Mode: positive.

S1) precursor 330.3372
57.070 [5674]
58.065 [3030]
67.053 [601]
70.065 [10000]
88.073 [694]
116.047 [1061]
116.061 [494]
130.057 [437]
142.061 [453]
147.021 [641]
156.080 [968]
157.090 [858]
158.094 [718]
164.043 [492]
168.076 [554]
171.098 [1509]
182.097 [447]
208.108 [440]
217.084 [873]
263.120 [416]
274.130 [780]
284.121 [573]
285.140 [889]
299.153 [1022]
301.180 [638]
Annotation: Best ion formula, uncertain: C20H44NO2+. Retention time: 2.4 min.

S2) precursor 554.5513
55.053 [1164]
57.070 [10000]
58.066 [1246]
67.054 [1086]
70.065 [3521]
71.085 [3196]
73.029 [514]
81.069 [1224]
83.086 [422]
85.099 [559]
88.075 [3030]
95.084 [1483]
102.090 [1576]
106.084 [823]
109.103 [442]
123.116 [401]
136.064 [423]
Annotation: Best ion formula, uncertain: C35H72NO3+. Retention time: 2.7 min.

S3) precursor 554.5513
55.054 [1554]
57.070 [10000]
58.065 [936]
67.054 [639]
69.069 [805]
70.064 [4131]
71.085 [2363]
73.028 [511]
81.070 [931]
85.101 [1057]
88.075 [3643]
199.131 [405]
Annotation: Best ion formula, uncertain: C35H72NO3+. Retention time: 2.7 min.

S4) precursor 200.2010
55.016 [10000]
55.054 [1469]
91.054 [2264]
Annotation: Best ion formula, uncertain: C12H26NO+. This scan alone may not settle the call. Retention time: 2.4 min.

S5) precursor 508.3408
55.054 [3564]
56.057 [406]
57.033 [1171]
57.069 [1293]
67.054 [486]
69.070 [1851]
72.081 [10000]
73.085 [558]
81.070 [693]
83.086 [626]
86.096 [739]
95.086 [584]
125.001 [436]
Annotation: Fragments with one fitting formula: 72.081 C4H10N+, 69.070 C5H9+, 55.054 C4H7+. Tentative formulas, best first: C32H46NO4+ (80% of fragment height); C25H51NO7P+ (83% of fragment height). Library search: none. Retention time: 2.5 min.

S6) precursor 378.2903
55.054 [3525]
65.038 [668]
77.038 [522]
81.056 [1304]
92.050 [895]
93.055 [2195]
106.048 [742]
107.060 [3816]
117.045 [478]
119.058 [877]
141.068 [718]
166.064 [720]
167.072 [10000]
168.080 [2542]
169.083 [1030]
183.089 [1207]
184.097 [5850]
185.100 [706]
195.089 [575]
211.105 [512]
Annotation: Fragments with one fitting formula: 106.048 C3H8NO3+, 92.050 C6H6N+, 55.054 C4H7+. Formula: undetermined. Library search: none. Retention time: 2.4 min.

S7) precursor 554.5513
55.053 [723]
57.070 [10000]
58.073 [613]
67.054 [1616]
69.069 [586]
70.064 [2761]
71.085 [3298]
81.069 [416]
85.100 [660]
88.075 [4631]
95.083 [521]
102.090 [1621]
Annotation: Best ion formula, uncertain: C35H72NO3+. Retention time: 2.7 min.

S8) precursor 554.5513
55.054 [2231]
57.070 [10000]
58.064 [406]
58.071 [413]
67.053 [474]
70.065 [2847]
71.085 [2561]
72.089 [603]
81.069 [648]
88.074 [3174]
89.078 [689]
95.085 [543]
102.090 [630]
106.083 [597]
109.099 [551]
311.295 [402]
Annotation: Best ion formula, uncertain: C35H72NO3+. Retention time: 2.7 min.

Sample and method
Organism: Antarctic bacteria
Acquired on: Agilent QTOF
Sample: treatment: lipopolysaccharide (LPS); medium: M2
Data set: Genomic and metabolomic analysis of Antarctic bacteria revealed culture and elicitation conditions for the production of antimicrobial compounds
Tags: Metabolome, Antarctic, Bacteria
